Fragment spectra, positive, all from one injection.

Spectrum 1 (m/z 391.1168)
productMz=71.0858, I=2; productMz=80.9034, I=2; productMz=87.8957, I=2; productMz=95.0493, I=3; productMz=105.0337, I=40, ann=C7H5O+; productMz=125.1236, I=2; productMz=149.0237, I=17, ann=C8H5O3+; productMz=153.0184, I=100, ann=C7H5O4+; productMz=163.0386, I=6, ann=C9H7O3+; productMz=165.0690, I=3; productMz=167.0342, I=4, ann=C8H7O4+; productMz=225.0541, I=3; productMz=239.0706, I=54, ann=C15H11O3+; productMz=265.0496, I=3; productMz=269.8712, I=2; productMz=308.3582, I=3; productMz=313.0002, I=2; productMz=313.0334, I=10; productMz=345.0740, I=4, ann=C19H14NaO5+ loss of C2H6O; productMz=346.9037, I=2; productMz=373.0697, I=8
Call: Tentative composition C21H20NaO6+. A better scan would help confirm this. Confidence 0.77. It comes off at 8.3 min.
Structure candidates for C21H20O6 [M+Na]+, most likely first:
- curcumin, COc1cc(C=CC(=O)CC(=O)C=Cc2ccc(O)c(OC)c2)ccc1O (0.13)
- other (0.87)

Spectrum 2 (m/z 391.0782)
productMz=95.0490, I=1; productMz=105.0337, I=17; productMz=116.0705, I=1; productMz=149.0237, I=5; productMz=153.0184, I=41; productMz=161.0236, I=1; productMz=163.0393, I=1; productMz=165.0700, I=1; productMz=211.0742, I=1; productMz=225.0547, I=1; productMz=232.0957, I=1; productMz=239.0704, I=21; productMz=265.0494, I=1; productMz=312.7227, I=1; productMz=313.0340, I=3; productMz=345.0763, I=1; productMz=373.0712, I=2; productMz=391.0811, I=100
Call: Candidate ion formulas, none certain: C20H16NaO7+ 0.25. It comes off at 8.4 min.

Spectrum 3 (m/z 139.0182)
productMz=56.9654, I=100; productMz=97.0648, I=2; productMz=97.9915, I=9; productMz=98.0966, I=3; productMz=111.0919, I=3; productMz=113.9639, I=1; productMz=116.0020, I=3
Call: Probably not a sample metabolite as such: calcium adduct ion, CaC4H7N2O+. A better scan would help confirm this. Confidence 0.90. It comes off at 8.4 min.

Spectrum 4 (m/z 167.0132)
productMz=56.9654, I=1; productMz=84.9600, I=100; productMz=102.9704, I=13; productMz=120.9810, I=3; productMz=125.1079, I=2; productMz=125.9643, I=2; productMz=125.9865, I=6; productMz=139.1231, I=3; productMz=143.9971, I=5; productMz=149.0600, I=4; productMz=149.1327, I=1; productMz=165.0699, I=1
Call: Reads as inorganic or metal-containing ion. Confidence 0.80. It comes off at 8.4 min.

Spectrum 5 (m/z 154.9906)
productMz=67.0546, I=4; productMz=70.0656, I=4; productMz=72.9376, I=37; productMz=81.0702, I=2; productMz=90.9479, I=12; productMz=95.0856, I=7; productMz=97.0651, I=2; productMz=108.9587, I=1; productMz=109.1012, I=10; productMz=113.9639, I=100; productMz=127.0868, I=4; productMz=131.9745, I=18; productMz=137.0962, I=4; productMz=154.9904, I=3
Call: Reads as inorganic or metal-containing ion. Confidence 0.80. It comes off at 8.4 min.

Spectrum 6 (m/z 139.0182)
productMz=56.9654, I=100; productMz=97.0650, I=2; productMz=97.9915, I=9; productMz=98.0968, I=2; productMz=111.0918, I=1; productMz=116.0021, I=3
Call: Probably not a sample metabolite as such: calcium adduct ion, CaC4H7N2O+. A better scan would help confirm this. Confidence 0.90. It comes off at 8.4 min.

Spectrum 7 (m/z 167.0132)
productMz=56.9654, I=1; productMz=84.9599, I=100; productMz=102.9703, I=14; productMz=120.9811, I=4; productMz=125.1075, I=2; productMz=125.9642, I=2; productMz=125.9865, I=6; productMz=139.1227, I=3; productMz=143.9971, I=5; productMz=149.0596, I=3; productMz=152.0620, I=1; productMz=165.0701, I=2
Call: Reads as inorganic or metal-containing ion. Confidence 0.80. It comes off at 8.5 min.

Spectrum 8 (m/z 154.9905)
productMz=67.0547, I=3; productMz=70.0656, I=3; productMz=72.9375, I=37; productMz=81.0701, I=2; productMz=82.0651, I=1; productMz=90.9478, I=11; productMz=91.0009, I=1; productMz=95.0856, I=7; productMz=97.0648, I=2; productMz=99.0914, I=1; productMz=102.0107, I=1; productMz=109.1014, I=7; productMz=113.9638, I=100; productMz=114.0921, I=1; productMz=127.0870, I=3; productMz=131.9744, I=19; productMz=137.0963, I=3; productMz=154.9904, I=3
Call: Reads as inorganic or metal-containing ion. Confidence 0.80. It comes off at 8.5 min.

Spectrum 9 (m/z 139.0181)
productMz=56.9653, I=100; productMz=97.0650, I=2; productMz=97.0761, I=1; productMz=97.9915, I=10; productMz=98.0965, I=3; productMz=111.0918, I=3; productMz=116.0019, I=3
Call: Probably not a sample metabolite as such: calcium adduct ion, CaC4H7N2O+. A better scan would help confirm this. Confidence 0.90. It comes off at 8.5 min.

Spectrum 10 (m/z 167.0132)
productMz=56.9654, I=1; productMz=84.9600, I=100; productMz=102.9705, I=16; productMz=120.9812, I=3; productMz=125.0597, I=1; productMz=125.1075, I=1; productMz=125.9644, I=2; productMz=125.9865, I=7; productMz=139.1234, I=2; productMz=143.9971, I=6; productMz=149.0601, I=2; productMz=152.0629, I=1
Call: Reads as inorganic or metal-containing ion. Confidence 0.80. It comes off at 8.6 min.

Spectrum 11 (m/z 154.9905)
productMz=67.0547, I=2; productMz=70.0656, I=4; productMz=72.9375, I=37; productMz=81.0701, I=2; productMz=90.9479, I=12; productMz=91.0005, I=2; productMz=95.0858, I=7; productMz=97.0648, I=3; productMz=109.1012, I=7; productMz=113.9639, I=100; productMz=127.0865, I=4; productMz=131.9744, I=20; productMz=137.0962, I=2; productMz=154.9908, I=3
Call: Reads as inorganic or metal-containing ion. Confidence 0.80. It comes off at 8.6 min.

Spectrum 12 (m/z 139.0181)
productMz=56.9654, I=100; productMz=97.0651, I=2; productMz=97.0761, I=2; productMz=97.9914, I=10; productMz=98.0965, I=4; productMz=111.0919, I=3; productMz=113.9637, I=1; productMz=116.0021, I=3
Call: Probably not a sample metabolite as such: calcium adduct ion, CaC4H7N2O+. A better scan would help confirm this. Confidence 0.90. It comes off at 8.6 min.

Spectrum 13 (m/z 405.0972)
productMz=106.9305, I=3; productMz=153.0189, I=11, ann=C7H5O4+; productMz=286.0473, I=4, ann=C15H10O6+•; productMz=341.0786, I=4; productMz=369.0750, I=11, ann=C23H13O5+ loss of 2 H2O; productMz=387.0877, I=30, ann=C23H15O6+ loss of H2O; productMz=405.0974, I=100, ann=C23H17O7+ (precursor)
Call: Likely formula C23H16O7 ([M+H]+, ion C23H17O7+). Confidence 0.75. It comes off at 8.6 min.

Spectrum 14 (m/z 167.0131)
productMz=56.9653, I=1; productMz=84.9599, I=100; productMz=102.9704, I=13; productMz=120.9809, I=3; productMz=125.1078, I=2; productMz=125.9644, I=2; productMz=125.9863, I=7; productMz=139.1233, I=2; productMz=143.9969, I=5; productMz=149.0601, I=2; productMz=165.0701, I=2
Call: Reads as inorganic or metal-containing ion. Confidence 0.80. It comes off at 8.7 min.

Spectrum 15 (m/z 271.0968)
productMz=61.9102, I=1; productMz=67.0546, I=1; productMz=69.0706, I=3, ann=C5H9+; productMz=95.0494, I=10, ann=C6H7O+; productMz=107.0493, I=13, ann=C7H7O+; productMz=109.0652, I=8, ann=C7H9O+; productMz=109.1019, I=3; productMz=119.0499, I=2; productMz=120.9325, I=1; productMz=121.0648, I=12, ann=C8H9O+; productMz=123.0442, I=54, ann=C7H7O2+; productMz=135.0444, I=12, ann=C8H7O2+; productMz=137.0238, I=2, ann=C7H5O3+; productMz=137.0599, I=51, ann=C8H9O2+; productMz=149.0595, I=10, ann=C9H9O2+; productMz=151.0390, I=6, ann=C8H7O3+; productMz=163.0391, I=50, ann=C9H7O3+; productMz=177.0547, I=31, ann=C10H9O3+ loss of C6H6O; productMz=235.2052, I=2; productMz=243.1028, I=6, ann=C15H15O3+ loss of CO; productMz=253.0872, I=2; productMz=271.0969, I=100, ann=C16H15O4+ (precursor)
Call: Tentatively sativanone, COc1ccc(C2COc3cc(O)ccc3C2=O)cc1 or a related isomer (C16H14O4, [M+H]+). Confidence 0.50. It comes off at 8.7 min.
Structure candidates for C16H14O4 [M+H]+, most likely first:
- sativanone, COc1ccc(C2COc3cc(O)ccc3C2=O)cc1 (0.36)
- Cc1c(O)ccc2c1OC(=O)C(c1ccc(O)cc1)C2 (0.04)
- other (0.60)

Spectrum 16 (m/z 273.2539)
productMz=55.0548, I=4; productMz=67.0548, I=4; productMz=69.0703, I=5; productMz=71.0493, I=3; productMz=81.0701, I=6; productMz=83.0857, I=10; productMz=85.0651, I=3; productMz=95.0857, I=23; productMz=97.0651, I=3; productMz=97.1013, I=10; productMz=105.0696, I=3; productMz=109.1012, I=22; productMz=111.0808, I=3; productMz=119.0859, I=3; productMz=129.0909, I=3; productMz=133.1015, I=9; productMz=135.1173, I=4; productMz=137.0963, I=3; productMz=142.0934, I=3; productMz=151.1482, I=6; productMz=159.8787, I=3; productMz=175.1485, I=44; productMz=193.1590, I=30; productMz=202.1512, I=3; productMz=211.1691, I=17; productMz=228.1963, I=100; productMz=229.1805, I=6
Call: Losses from the precursor: C2H7N to 228.1963. By mass alone: 151.1482 C11H19+, 109.1012 C8H13+, 97.1013 C7H13+, 95.0857 C7H11+, 83.0857 C6H11+, 81.0701 C6H9+. Candidate ion formulas, none certain: C15H33N2O2+ 0.12. It comes off at 8.7 min.

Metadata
MS platform: Q Exactive
Preparation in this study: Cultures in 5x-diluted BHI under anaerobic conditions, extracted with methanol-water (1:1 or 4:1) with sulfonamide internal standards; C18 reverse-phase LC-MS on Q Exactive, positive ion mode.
Extract: methanol-water (1:1)
Run type: medium control
Time: 120 h
Method: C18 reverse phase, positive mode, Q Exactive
Setting: anaerobic culture
Medium: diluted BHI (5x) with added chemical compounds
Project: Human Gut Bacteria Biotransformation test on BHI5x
